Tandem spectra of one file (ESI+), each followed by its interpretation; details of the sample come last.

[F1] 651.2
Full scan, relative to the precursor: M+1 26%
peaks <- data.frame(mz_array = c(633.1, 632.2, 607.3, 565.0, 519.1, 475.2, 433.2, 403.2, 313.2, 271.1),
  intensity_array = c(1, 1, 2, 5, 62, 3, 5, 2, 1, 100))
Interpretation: Composition C29H31O17+; not identified further. This scan alone may not settle the call. Retention 57.2 min. Collision energy 35.

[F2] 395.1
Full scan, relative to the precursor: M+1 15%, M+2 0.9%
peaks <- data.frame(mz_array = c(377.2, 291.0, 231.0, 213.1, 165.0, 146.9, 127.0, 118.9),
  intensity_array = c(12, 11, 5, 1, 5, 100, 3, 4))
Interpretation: Composition C18H19O10+; not identified further. This scan alone may not settle the call. Retention 57.4 min. Collision energy 35.

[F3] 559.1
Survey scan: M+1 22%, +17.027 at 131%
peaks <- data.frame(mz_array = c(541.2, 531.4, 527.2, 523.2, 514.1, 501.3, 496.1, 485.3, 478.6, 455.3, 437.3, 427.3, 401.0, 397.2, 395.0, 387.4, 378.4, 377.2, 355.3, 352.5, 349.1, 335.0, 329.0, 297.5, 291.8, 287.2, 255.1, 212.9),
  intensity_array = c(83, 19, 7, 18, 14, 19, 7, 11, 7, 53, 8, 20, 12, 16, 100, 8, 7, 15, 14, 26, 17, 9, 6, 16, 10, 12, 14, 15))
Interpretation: Tentative composition C27H27O13+. This scan alone may not settle the call. Retention 57.2 min. Collision energy 35.

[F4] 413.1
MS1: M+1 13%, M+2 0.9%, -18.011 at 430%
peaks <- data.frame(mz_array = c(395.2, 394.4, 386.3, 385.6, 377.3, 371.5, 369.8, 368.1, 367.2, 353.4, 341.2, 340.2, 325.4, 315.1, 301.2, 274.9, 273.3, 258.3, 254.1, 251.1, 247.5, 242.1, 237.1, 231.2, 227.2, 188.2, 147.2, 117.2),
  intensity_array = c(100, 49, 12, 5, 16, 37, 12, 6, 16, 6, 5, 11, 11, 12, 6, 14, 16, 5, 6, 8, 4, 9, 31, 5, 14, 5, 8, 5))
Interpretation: Tentative composition C18H21O11+. Another ion of the same compound would help confirm this. Retention 57.3 min. Collision energy 35.

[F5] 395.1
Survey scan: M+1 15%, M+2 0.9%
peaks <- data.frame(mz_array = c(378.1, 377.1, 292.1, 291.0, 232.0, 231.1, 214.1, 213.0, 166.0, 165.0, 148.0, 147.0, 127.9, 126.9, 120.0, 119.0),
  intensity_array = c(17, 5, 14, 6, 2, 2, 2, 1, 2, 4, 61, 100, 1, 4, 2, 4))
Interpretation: Composition C18H19O10+; not identified further. This scan alone may not settle the call. Retention 57.4 min. Collision energy 35.

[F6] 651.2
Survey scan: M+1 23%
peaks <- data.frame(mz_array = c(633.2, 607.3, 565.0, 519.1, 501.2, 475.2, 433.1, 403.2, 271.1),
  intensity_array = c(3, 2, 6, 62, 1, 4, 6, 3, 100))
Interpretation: Composition C29H31O17+; not identified further. This scan alone may not settle the call. Confidence 0.98. Retention 57.3 min. Collision energy 35.

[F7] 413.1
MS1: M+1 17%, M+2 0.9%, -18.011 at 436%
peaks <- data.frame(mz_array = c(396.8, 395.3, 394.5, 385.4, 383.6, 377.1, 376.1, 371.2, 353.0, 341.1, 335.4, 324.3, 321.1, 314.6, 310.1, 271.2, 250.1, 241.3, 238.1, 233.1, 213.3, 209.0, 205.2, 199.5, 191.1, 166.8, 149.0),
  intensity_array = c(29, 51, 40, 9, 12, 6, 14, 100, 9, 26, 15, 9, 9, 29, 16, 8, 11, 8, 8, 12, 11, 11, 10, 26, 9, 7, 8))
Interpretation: Tentative composition C18H21O11+. Another ion of the same compound would help confirm this. Retention 57.2 min. Collision energy 35.

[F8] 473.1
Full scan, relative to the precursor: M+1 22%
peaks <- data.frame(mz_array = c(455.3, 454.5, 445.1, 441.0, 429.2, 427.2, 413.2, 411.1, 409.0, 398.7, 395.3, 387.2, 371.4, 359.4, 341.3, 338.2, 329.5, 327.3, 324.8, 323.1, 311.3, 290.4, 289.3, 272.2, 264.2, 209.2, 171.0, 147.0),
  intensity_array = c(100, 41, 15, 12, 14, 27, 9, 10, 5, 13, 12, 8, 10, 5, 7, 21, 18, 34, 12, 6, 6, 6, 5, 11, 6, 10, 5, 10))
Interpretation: Tentative composition C24H25O10+. This spectrum alone may not be enough to confirm it. Retention 57.4 min. Collision energy 35.

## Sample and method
Listed for the study as a whole: Petroselinum crispum, blank sample
Instrument: LTQ-FT (Thermo Fisher Scientific)
Sample metadata: organism: Petroselinum crispum; treatment: greenhouse grown, 15N labeled; cultivar: Paramount; tissue: shoot
Data set: LC-MS analysis of parsley
